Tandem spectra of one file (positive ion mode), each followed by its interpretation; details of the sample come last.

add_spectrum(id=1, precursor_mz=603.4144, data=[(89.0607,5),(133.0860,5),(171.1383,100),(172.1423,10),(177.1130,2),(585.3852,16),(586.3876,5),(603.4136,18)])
Fragments with one fitting formula: 171.1383 C10H19O2+. RT = 5.0 min

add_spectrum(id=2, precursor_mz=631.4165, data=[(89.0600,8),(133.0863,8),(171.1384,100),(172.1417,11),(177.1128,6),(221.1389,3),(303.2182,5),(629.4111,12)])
Fragments with one fitting formula: 171.1384 C10H19O2+, 89.0600 C4H9O2+. RT = 5.0 min

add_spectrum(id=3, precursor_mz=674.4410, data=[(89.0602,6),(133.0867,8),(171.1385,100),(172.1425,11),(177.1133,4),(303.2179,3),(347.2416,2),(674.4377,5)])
Fragments with one fitting formula: 171.1385 C10H19O2+, 89.0602 C4H9O2+. RT = 5.1 min

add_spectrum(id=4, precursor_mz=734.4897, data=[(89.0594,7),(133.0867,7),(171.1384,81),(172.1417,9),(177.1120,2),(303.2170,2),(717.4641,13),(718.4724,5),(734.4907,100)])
[M+NH4]+ of C34H68O15, probably CCCCCCCC(=O)OCCOCCOCCOCCOCCOCCOCCOCCOCCOCCOCCOCCOCCO. Class: Fatty Acyls. Confidence 0.74. RT = 5.1 min.
Peaks:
89.0594 C4H9O2+ from *CCOCCO
171.1384 C10H19O2+ from *CCOC(=O)CCCCCCC
717.4641 C34H69O15+ (loss of NH3)
734.4907 C34H72NO15+ (precursor)
Ranked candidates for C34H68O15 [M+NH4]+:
CCCCCCCC(=O)OCCOCCOCCOCCOCCOCCOCCOCCOCCOCCOCCOCCOCCO (0.74)
CCCCC(CC)C(=O)OCCOCCOCCOCCOCCOCCOCCOCCOCCOCCOCCOCCOCCO (0.04)
other (0.22)

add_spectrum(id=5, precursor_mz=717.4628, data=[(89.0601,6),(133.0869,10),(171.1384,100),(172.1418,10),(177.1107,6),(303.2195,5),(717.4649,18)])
[M+H]+ of C34H68O15, probably CCCCCCCC(=O)OCCOCCOCCOCCOCCOCCOCCOCCOCCOCCOCCOCCOCCO. Class: Fatty Acyls. Confidence 0.75. RT = 5.1 min.
Peaks:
89.0601 C4H9O2+ from *CCOCCO
171.1384 C10H19O2+ from *CCOC(=O)CCCCCCC
717.4649 C34H69O15+ (precursor)
Ranked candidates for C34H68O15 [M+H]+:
CCCCCCCC(=O)OCCOCCOCCOCCOCCOCCOCCOCCOCCOCCOCCOCCOCCO (0.75)
other (0.25)

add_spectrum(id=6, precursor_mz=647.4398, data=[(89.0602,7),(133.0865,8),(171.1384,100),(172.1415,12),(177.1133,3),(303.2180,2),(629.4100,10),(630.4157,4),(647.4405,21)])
Fragments with one fitting formula: 171.1384 C10H19O2+, 89.0602 C4H9O2+. Ranked ion formulas (unconfirmed): C40H59N2O5+ (score 0.08, explains 88%). RT = 5.1 min

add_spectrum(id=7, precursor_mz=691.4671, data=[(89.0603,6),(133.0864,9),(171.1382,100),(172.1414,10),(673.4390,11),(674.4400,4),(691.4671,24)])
Tentatively CCCCCCCC(=O)OCCOCCOCCOCCOCCOCCOCCOCCOCCOCCOCCOCCO (C32H64O14, [M+NH4]+). The selected precursor is its M+1 isotope peak. Confidence 0.60. RT = 5.1 min

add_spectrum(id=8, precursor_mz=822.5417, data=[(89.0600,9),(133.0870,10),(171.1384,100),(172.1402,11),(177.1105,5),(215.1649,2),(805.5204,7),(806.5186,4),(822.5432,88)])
[M+NH4]+ of C38H76O17, probably CCCCCCCC(=O)OCCOCCOCCOCCOCCOCCOCCOCCOCCOCCOCCOCCOCCOCCOCCO. Class: Fatty Acyls. Confidence 0.73. RT = 5.1 min.
Peaks:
89.0600 C4H9O2+ from *CCOCCO
171.1384 C10H19O2+ from *CCOC(=O)CCCCCCC
822.5432 C38H80NO17+ (precursor)
Ranked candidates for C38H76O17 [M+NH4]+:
CCCCCCCC(=O)OCCOCCOCCOCCOCCOCCOCCOCCOCCOCCOCCOCCOCCOCCOCCO (0.73)
CCCCC(CC)C(=O)OCCOCCOCCOCCOCCOCCOCCOCCOCCOCCOCCOCCOCCOCCOCCO (0.04)
other (0.23)

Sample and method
Organism: Homo sapiens
Mass spectrometer: maXis
Preparation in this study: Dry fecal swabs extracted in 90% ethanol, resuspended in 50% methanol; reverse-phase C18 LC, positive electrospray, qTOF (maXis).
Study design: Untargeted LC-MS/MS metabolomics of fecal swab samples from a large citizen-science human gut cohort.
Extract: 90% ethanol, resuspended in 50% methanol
Clinical group: healthy
Material: feces
Project: AmericanGut3K dataset
MassIVE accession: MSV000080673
